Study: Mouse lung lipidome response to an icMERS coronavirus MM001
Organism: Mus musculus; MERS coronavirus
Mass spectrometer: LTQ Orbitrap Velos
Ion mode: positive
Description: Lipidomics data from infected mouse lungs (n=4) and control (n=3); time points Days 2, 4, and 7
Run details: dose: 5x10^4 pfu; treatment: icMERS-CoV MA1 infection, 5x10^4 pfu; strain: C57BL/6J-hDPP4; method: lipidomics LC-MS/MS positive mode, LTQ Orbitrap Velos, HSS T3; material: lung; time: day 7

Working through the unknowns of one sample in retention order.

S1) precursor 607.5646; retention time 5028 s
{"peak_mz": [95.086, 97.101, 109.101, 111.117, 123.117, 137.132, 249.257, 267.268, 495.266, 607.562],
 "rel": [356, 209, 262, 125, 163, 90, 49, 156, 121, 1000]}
Ion formula C39H75O4+; adduct and structure open. Likely class: Glycerolipids.
Peak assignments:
- 95.086 C7H11+
- 97.101 C7H13+
- 109.101 C8H13+
- 111.117 C8H15+
- 123.117 C9H15+
- 137.132 C10H17+
- 249.257 C18H33+
- 267.268 C18H35O+
- 607.562 C39H75O4+ (precursor)

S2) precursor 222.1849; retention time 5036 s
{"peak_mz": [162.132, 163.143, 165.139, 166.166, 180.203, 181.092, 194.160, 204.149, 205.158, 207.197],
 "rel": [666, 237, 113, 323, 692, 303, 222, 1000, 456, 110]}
Ion formula C14H24NO+; adduct and structure open. Much of the strong signal is not assigned to this ion.

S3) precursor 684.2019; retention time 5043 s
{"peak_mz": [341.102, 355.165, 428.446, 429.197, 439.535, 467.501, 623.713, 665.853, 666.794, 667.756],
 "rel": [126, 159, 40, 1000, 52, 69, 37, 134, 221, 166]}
Reads as siloxane background ion. A better scan would help confirm this.

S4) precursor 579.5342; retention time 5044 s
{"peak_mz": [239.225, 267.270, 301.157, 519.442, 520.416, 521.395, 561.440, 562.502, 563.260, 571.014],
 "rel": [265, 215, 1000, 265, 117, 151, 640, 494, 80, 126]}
Ion formula C37H71O4+; adduct and structure open. A better scan would help confirm this.

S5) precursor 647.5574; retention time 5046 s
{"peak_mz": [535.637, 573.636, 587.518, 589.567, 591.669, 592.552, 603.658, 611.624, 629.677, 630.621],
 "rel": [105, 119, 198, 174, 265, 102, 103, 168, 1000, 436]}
Ion formula C39H76NaO5+; adduct and structure open. A better scan would help confirm this.

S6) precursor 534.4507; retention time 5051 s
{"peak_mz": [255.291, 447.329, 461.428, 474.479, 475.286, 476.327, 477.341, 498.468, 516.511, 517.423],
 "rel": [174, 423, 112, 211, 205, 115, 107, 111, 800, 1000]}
Best ion formula, uncertain: C33H60NO4+.

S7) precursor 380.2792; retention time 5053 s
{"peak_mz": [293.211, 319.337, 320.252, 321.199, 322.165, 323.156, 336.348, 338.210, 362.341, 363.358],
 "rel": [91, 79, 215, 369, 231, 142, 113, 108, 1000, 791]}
Best ion formula, uncertain: C22H38NO4+. Much of the strong signal is not assigned to this ion.

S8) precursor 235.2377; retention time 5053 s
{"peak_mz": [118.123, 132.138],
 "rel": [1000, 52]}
Ion formula C12H31N2O2+; adduct and structure open. A better scan would help confirm this.
Peak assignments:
- 118.123 C6H16NO+
- 132.138 C7H18NO+

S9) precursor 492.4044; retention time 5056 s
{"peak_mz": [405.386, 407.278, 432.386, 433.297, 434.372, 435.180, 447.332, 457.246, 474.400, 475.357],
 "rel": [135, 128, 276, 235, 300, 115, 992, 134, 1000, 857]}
Best ion formula, uncertain: C30H54NO4+. A better scan would help confirm this.

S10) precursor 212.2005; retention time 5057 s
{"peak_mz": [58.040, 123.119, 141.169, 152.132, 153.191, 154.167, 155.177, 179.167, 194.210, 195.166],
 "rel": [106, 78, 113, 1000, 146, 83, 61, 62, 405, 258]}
Best ion formula, uncertain: C13H26NO+. Much of the strong signal is not assigned to this ion.

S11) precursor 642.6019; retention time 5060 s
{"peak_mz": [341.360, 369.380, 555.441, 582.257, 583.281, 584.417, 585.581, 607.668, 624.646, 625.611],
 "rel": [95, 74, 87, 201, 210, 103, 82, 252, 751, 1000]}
Best ion formula, uncertain: C39H80NO5+.

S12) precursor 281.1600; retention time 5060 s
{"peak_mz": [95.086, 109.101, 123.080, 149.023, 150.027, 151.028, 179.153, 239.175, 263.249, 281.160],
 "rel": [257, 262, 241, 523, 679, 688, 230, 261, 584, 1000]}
No confident formula. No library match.

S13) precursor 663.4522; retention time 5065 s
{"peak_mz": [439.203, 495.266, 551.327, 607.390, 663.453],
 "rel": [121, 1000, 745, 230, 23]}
Likely Tris(2,4-di-tert-butylphenyl)phosphate, CC(C)(C)c1ccc(OP(=O)(Oc2ccc(C(C)(C)C)cc2C(C)(C)C)Oc2ccc(C(C)(C)C)cc2C(C)(C)C)c(C(C)(C)C)c1 (C42H63O4P, [M+H]+). Likely class: Organic phosphoric acids and derivatives.
Candidates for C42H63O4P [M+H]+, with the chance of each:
- Tris(2,4-di-tert-butylphenyl)phosphate, CC(C)(C)c1ccc(OP(=O)(Oc2ccc(C(C)(C)C)cc2C(C)(C)C)Oc2ccc(C(C)(C)C)cc2C(C)(C)C)c(C(C)(C)C)c1: 80%
- tris(3,5-ditert-butylphenyl) phosphate, CC(C)(C)c1cc(OP(=O)(Oc2cc(C(C)(C)C)cc(C(C)(C)C)c2)Oc2cc(C(C)(C)C)cc(C(C)(C)C)c2)cc(C(C)(C)C)c1: 4%
- none of these: 16%
Peak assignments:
- 439.203 C26H32O4P+
- 495.266 C30H40O4P+
- 551.327 C34H48O4P+
- 607.390 C38H56O4P+ (loss of C4H8)
- 663.453 C42H64O4P+ (precursor)

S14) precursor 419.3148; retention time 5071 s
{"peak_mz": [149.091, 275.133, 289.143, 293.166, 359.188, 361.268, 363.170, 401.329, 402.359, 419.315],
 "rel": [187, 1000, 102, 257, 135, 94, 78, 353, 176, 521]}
Best ion formula, uncertain: C26H43O4+. A better scan would help confirm this. Much of the strong signal is not assigned to this ion.

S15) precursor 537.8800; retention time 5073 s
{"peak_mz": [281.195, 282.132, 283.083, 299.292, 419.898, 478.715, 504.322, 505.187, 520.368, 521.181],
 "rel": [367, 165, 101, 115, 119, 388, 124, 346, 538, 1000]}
Reads as inorganic or metal-containing ion. A better scan would help confirm this.

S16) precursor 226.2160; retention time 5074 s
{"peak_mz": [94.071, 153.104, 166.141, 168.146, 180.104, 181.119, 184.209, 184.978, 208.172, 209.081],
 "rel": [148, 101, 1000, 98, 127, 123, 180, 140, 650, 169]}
Ion formula C14H28NO+; adduct and structure open. A better scan would help confirm this. Much of the strong signal is not assigned to this ion.

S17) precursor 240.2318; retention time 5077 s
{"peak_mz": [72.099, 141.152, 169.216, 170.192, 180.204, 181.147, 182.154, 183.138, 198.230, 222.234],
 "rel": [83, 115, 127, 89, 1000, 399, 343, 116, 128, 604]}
Best ion formula, uncertain: C15H30NO+. Much of the strong signal is not assigned to this ion.

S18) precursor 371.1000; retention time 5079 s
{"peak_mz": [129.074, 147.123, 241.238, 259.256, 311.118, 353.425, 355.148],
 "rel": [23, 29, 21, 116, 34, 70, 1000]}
Reads as siloxane background ion. A better scan would help confirm this.

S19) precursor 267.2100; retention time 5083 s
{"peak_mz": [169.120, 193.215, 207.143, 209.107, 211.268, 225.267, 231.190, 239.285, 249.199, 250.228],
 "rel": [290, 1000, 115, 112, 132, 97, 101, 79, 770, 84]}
Precursor loses H2O to 249.199, 2 H2O to 231.190. No confident formula. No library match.

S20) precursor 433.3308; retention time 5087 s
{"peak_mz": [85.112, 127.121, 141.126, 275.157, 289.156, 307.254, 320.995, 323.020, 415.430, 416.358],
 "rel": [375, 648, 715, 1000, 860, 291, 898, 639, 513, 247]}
Best ion formula, uncertain: C27H45O4+. Much of the strong signal is not assigned to this ion.

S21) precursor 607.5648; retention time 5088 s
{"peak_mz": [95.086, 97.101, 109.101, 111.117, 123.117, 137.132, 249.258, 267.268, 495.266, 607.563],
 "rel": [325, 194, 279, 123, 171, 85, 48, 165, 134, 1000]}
Ion formula C39H75O4+; adduct and structure open. Likely class: Glycerolipids.
Peak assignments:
- 95.086 C7H11+
- 97.101 C7H13+
- 109.101 C8H13+
- 111.117 C8H15+
- 123.117 C9H15+
- 137.132 C10H17+
- 249.258 C18H33+
- 267.268 C18H35O+
- 607.563 C39H75O4+ (precursor)

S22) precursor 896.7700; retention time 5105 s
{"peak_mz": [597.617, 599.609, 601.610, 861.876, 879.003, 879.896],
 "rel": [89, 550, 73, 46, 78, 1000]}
Best ion formula, uncertain: C57H102NO6+. Much of the strong signal is not assigned to this ion.

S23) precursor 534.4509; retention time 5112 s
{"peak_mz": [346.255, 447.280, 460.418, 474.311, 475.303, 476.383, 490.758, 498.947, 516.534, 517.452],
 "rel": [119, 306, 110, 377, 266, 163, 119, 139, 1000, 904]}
Best ion formula, uncertain: C33H60NO4+.

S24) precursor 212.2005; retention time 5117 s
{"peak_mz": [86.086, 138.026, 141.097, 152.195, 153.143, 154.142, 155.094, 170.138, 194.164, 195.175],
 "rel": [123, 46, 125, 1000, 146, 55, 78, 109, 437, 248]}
Best ion formula, uncertain: C13H26NO+. Much of the strong signal is not assigned to this ion.

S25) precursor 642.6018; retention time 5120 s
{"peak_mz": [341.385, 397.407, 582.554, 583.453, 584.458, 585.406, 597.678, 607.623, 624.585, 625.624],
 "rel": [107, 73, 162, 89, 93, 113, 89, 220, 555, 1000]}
Best ion formula, uncertain: C39H80NO5+.

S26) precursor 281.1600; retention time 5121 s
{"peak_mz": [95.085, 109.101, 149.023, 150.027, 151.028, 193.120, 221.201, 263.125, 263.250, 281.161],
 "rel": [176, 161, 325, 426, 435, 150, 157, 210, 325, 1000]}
No confident formula. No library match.

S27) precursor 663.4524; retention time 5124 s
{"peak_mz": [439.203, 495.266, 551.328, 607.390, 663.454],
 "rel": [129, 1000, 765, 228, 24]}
Likely Tris(2,4-di-tert-butylphenyl)phosphate, CC(C)(C)c1ccc(OP(=O)(Oc2ccc(C(C)(C)C)cc2C(C)(C)C)Oc2ccc(C(C)(C)C)cc2C(C)(C)C)c(C(C)(C)C)c1 (C42H63O4P, [M+H]+). Likely class: Organic phosphoric acids and derivatives.
Candidates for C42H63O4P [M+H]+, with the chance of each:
- Tris(2,4-di-tert-butylphenyl)phosphate, CC(C)(C)c1ccc(OP(=O)(Oc2ccc(C(C)(C)C)cc2C(C)(C)C)Oc2ccc(C(C)(C)C)cc2C(C)(C)C)c(C(C)(C)C)c1: 80%
- tris(3,5-ditert-butylphenyl) phosphate, CC(C)(C)c1cc(OP(=O)(Oc2cc(C(C)(C)C)cc(C(C)(C)C)c2)Oc2cc(C(C)(C)C)cc(C(C)(C)C)c2)cc(C(C)(C)C)c1: 4%
- none of these: 16%
Peak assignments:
- 439.203 C26H32O4P+
- 495.266 C30H40O4P+
- 551.328 C34H48O4P+
- 607.390 C38H56O4P+ (loss of C4H8)
- 663.454 C42H64O4P+ (precursor)

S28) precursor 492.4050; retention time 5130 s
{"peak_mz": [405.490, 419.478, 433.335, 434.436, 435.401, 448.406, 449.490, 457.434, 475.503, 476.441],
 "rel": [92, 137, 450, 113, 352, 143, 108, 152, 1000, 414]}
Best ion formula, uncertain: C30H54NO4+. A better scan would help confirm this. Much of the strong signal is not assigned to this ion.

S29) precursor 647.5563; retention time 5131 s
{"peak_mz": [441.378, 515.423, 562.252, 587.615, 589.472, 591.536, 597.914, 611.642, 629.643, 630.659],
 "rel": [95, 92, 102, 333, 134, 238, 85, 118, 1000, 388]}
Ion formula C39H76NaO5+; adduct and structure open. A better scan would help confirm this.

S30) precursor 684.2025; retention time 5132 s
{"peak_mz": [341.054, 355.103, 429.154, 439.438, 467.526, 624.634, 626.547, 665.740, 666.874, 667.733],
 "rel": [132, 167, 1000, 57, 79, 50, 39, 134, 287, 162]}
Reads as siloxane background ion. A better scan would help confirm this.

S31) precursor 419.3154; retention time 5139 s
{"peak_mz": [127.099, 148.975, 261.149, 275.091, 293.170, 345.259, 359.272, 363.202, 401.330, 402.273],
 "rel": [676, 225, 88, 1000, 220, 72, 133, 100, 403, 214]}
Best ion formula, uncertain: C26H43O4+. A better scan would help confirm this. Much of the strong signal is not assigned to this ion.

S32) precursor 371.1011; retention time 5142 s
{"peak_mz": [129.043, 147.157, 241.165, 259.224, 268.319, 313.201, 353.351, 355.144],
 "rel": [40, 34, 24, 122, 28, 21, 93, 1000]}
Reads as siloxane background ion. A better scan would help confirm this.

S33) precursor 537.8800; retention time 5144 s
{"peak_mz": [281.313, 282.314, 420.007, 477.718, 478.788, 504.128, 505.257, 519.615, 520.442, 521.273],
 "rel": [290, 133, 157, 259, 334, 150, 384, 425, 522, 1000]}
Reads as inorganic or metal-containing ion. A better scan would help confirm this.

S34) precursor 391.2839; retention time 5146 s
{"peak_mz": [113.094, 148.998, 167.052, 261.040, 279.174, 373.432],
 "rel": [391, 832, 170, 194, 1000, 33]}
Likely formula C24H38O4 ([M+H]+, ion C24H39O4+). Much of the strong signal is not assigned to this ion.
